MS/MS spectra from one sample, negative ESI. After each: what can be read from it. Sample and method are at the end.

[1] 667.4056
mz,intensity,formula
59.0138,21,C2H3O2-
61.9883,10,
71.0138,23,C3H3O2-
89.0244,30,C3H5O3-
101.0244,9,C4H5O3-
113.0245,6,C5H5O3-
119.0352,5,C4H7O4-
161.0450,4,C6H9O5-
179.0559,14,C6H11O6-
487.3427,100,C30H47O5- (loss of C6H12O6)
488.3460,17,
Interpretation: Best ion formula, uncertain: C36H59O11-. Collision energy 27.5.

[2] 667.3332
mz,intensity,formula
59.0138,18,C2H3O2-
71.0138,11,C3H3O2-
97.0295,9,C5H5O2-
101.0245,7,C4H5O3-
109.0659,38,C7H9O-
163.1129,22,C11H15O-
195.1391,11,C12H19O2-
205.1227,9,
207.1025,100,C12H15O3-
223.1338,71,C13H19O3-
225.1130,48,C12H17O4-
253.0927,11,C9H17O8-
395.2222,10,C25H31O4-
413.2324,19,
431.2418,8,
461.2029,22,C21H33O11-
649.3222,30,C34H49O12- (loss of H2O)
667.3331,41,C34H51O13- (precursor)
Interpretation: C34H51O13-; most likely C34H52O13 as [M-H]-. No structure assigned. Collision energy 27.5.

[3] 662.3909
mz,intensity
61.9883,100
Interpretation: Best ion formula, uncertain: C36H56NO10-. Collision energy 27.5.

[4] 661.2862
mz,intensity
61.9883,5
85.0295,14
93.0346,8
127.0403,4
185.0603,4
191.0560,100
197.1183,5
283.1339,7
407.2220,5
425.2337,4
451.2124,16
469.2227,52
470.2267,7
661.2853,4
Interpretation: By mass alone: 93.0346 C6H5O-, 85.0295 C4H5O2-. Collision energy 27.5.

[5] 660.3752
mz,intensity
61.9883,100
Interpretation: Best ion formula, uncertain: C36H54NO10-. Collision energy 27.5.

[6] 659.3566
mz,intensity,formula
78.9591,100,O3P-
96.9697,9,H2O4P-
152.9958,53,C3H6O5P-
195.1389,12,C12H19O2-
209.1181,26,C12H17O3-
227.1285,4,C12H19O4-
277.2171,10,C18H29O2-
295.2276,40,C18H31O3-
363.1216,13,C15H24O8P-
431.2203,27,C21H36O7P-
449.2307,10,C21H38O8P-
659.3563,52,C33H56O11P- (precursor)
Interpretation: Tentatively the lipid PA 30:4;O3 (C33H57O11P, [M-H]-). Collision energy 27.5.

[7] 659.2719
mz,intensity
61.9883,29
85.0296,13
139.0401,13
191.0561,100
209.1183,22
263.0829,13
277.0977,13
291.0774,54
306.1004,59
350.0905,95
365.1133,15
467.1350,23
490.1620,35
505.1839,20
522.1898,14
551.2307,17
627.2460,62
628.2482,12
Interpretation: Precursor loses CH4O to 627.2460. By mass alone: 139.0401 C7H7O3-, 85.0296 C4H5O2-. Collision energy 27.5.

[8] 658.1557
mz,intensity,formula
85.0295,9,C4H5O2-
128.0354,5,C5H6NO3-
137.0065,5,C7H5OS-
143.0463,6,C5H7N2O3-
160.0167,6,
165.0016,7,C8H5O2S-
167.0172,11,C8H7O2S-
191.0560,100,C7H11O6-
192.9963,63,C9H5O3S-
211.0071,5,C9H7O4S-
272.0888,11,C10H14N3O6-
385.0595,31,
466.0918,7,
658.1544,6,C26H32N3O15S- (precursor)
Interpretation: Best ion formula, uncertain: C26H32N3O15S-. Collision energy 27.5.
Possible structures for C26H33N3O15S [M-H]- (probability): NC(CCC(=O)NC(CSc1cc(C=CC(=O)OC2CC(O)(C(=O)O)CC(O)C2O)cc(O)c1O)C(=O)NCC(=O)O)C(=O)O (in silico), p=0.10 | NC(CCC(=O)NC(CSc1c(C=CC(=O)OC2CC(O)(C(=O)O)CC(O)C2O)ccc(O)c1O)C(=O)NCC(=O)O)C(=O)O (in silico), p=0.06 | none of these, p=0.84

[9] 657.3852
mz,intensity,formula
93.0345,10,C6H5O-
136.0529,39,C8H8O2-•
137.0244,17,C7H5O3-
149.0608,8,C9H9O2-
150.0688,5,C9H10O2-•
164.0837,5,C10H12O2-•
165.0920,16,C10H13O2-
191.0556,4,C7H11O6-
209.1180,7,C12H17O3-
211.1338,5,C12H19O3-
329.2328,5,C18H33O5-
434.3029,4,
449.3265,17,C27H45O5-
477.3247,3,C28H45O6- (loss of C6H12O6)
494.3236,3,
495.3320,31,C28H47O7- (loss of C6H10O5)
496.3395,3,
657.3852,100,C34H57O12- (precursor)
Interpretation: C34H57O12-; most likely C34H58O12 as [M-H]-. No structure assigned. Collision energy 27.5.

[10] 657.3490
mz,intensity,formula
83.0503,5,C5H7O-
183.1391,5,C11H19O2-
209.1182,100,C12H17O3-
210.1217,6,
211.1338,89,C12H19O3-
212.1375,5,
227.1287,13,C12H19O4-
253.0929,10,C9H17O8-
Interpretation: C33H53O13-; most likely C33H54O13 as [M-H]-. No structure assigned. Collision energy 27.5.

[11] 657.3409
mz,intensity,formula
61.9883,6,
78.9590,100,O3P-
83.0502,7,C5H7O-
96.9696,11,H2O4P-
152.9958,59,C3H6O5P-
163.1127,5,C11H15O-
209.1181,67,C12H17O3-
211.1337,6,C12H19O3-
227.1285,8,C12H19O4-
293.2124,16,C18H29O3-
363.1212,44,C15H24O8P-
381.1318,8,C15H26O9P-
429.2035,10,
657.3405,48,C33H54O11P- (precursor)
Interpretation: Tentatively the lipid PA 30:5;O3 (C33H55O11P, [M-H]-). Collision energy 27.5.

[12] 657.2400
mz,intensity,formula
59.0138,100,C2H3O2-
93.0346,9,C6H5O-
137.0243,6,C7H5O3-
161.0242,6,C9H5O3-
165.0193,41,C8H5O4-
169.0142,9,C7H5O5-
179.0349,27,C9H7O4-
180.0428,27,C9H8O4-•
183.0292,7,
191.0561,43,C7H11O6-
194.0582,15,C10H10O4-•
195.0661,50,C10H11O4-
209.0817,28,C11H13O4-
210.0534,8,
225.0767,83,C11H13O5-
353.0877,6,C16H17O9-
387.1445,32,C21H23O7-
435.1653,18,C22H27O9-
Interpretation: [M+CH3COO]- of C28H38O14; a weak lead is COc1cc(C=CCO)cc(OC)c1OC(CO)C(O)c1cc(OC)c(OC2OC(CO)C(O)C(O)C2O)c(OC)c1 or something close to it. Collision energy 27.5.
Possible structures for C28H38O14 [M+CH3COO]- (probability): COc1cc(C=CCO)cc(OC)c1OC(CO)C(O)c1cc(OC)c(OC2OC(CO)C(O)C(O)C2O)c(OC)c1, p=0.19 | none of these, p=0.81

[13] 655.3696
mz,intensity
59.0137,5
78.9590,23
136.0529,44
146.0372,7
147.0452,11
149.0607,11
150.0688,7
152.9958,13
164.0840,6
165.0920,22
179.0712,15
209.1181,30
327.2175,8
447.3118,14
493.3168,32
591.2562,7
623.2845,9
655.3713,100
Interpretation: Precursor loses C6H10O5 to 493.3168. By mass alone: 59.0137 C2H3O2-. Collision energy 27.5.

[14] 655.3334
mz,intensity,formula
59.0138,8,C2H3O2-
71.0137,7,C3H3O2-
101.0245,6,C4H5O3-
109.0658,9,C7H9O-
163.1131,7,C11H15O-
207.1026,25,C12H15O3-
209.1182,100,C12H17O3-
210.1216,5,
211.1338,45,C12H19O3-
225.1131,11,C12H17O4-
227.1283,6,
253.0931,9,C9H17O8-
383.2222,8,C24H31O4-
401.2324,15,
419.2453,7,C24H35O6-
637.3217,29,
638.3279,4,
655.3337,15,C33H51O13- (precursor)
Interpretation: C33H51O13-; most likely C33H52O13 as [M-H]-. No structure assigned. Collision energy 27.5.

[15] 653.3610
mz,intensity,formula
61.9882,6,
78.9590,100,CClO2-
117.0346,12,C8H5O-
119.0501,4,C8H7O-
145.0295,50,C9H5O2-
149.0009,4,C5H6ClO3-
152.9957,6,C4H6ClO4-
289.1810,11,C18H25O3-
307.1912,18,C18H27O4-
309.2069,14,C18H29O4-
325.2023,6,C18H29O5-
447.1324,7,
617.3850,82,C39H53O6- (loss of HCl)
618.3853,16,
Interpretation: Best ion formula, uncertain: C39H54ClO6-. Collision energy 27.5.
Possible structures for C39H54O6 [M+Cl]- (probability): 3-O-cis-Coumaroylmaslinic acid, CC1(C)CCC2(C(=O)O)CCC3(C)C(=CCC4C5(C)CC(O)C(OC(=O)C=Cc6ccc(O)cc6)C(C)(C)C5CCC43C)C2C1, p=0.10 | CC1CCC2(C(=O)O)CCC3(C)C(=CCC4C5(C)CC(O)C(OC(=O)C=Cc6ccc(O)cc6)C(C)(C)C5CCC43C)C2C1C, p=0.06 | 3-O-E-p-coumaroyl alphitolic acid, C=C(C)C1CCC2(C(=O)O)CCC3(C)C(CCC4C5(C)CC(O)C(OC(=O)C=Cc6ccc(O)cc6)C(C)(C)C5CCC43C)C12, p=0.04 | 2-O-E-p-coumaroyl alphitolic acid, C=C(C)C1CCC2(C(=O)O)CCC3(C)C(CCC4C5(C)CC(OC(=O)C=Cc6ccc(O)cc6)C(O)C(C)(C)C5CCC43C)C12, p=0.03 | none of these, p=0.77

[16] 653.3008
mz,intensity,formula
78.9590,100,O3P-
149.0009,4,C4H6O4P-
255.2326,4,C16H31O2-
447.1340,5,C19H29O8P2-
653.3000,46,C33H51O9P2- (precursor)
Interpretation: Best ion formula, uncertain: C33H51O9P2-. Collision energy 27.5.

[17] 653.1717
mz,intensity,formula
85.0295,6,C4H5O2-
137.0244,94,C7H5O3-
191.0561,100,C7H11O6-
299.0770,41,C13H15O8-
353.0871,12,
Interpretation: C29H33O17-; most likely C29H34O17 as [M-H]-. No structure assigned. Collision energy 27.5.

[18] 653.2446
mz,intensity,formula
59.0137,18,C2H3O2-
71.0137,20,C3H3O2-
73.0294,10,C3H5O2-
85.0294,7,C4H5O2-
101.0243,9,C4H5O3-
281.0817,8,C17H13O4-
314.1155,7,
315.1233,7,C18H19O5-
326.1148,10,
327.1235,7,C19H19O5-
329.1385,10,
476.1691,8,
491.1920,14,C25H31O10- (loss of C6H10O5)
503.1922,21,C26H31O10- (loss of C5H10O5)
623.2336,100,C30H39O14- (loss of CH2O)
624.2368,14,
635.2335,61,C31H39O14- (loss of H2O)
636.2347,10,
Interpretation: [M-H]- of C31H42O15; a weak lead is COc1cc(C2Oc3c(OC)cc(CCCO)cc3C2COC2OC(COC3OCC(O)(CO)C3O)C(O)C(O)C2O)ccc1O or something close to it. Collision energy 27.5.

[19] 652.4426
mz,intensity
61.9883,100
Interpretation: Best ion formula, uncertain: C36H62NO9-. Collision energy 27.5.

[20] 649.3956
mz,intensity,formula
83.0502,9,C5H7O-
125.0971,14,C8H13O-
127.0762,9,C7H11O2-
153.0920,12,C9H13O2-
163.1129,10,C11H15O-
171.1028,19,C9H15O3-
185.1182,20,C10H17O3-
197.1182,18,C11H17O3-
207.1021,11,
209.1181,100,C12H17O3-
225.1130,14,C12H17O4-
287.1654,9,C18H23O3-
289.1809,28,C18H25O3-
305.1757,69,C18H25O4-
306.1816,9,
307.1913,61,C18H27O4-
323.1861,17,C18H27O5-
325.2016,22,C18H29O5-
Interpretation: C36H57O10-; most likely C36H58O10 as [M-H]-. No structure assigned. Collision energy 27.5.

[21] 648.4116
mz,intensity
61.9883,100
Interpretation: Best ion formula, uncertain: C36H58NO9-. Collision energy 27.5.

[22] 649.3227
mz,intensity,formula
59.0138,55,C2H3O2-
69.0345,100,C4H5O-
71.0139,11,C3H3O2-
95.0502,22,C6H7O-
106.0423,7,
121.0297,12,C7H5O2-
121.0658,51,C8H9O-
123.0452,6,C7H7O2-
139.0038,9,
165.0555,24,C9H9O3-
183.0662,15,C9H11O4-
209.0459,9,C10H9O5-
277.2168,27,
291.2328,26,C19H31O2-
319.2288,8,C20H31O3-
345.1181,8,
605.3268,9,
649.3154,14,
Interpretation: Best ion formula, uncertain: C34H49O12-. Collision energy 27.5.

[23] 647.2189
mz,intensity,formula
85.0294,5,C4H5O2-
191.0560,100,C7H11O6-
353.0875,12,C16H17O9-
Interpretation: C28H39O17-; most likely C28H40O17 as [M-H]-. No structure assigned. Collision energy 27.5.

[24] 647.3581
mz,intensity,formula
117.0346,27,C8H5O-
119.0501,15,C8H7O-
145.0295,100,C9H5O2-
163.0400,14,C9H7O3-
453.3002,5,C29H41O4- (loss of C10H10O4)
647.3584,75,C39H51O8- (precursor)
Interpretation: Best ion formula, uncertain: C39H51O8-. Collision energy 27.5.

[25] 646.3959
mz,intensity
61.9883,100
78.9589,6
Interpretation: Best ion formula, uncertain: C36H56NO9-. Collision energy 27.5.

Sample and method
Species named by the depositors: Nyssa sinensis
Mass spectrometer: Q Exactive
Study: Reference metabolome of Nyssa sinensis, several tissues, redundant spectra removed
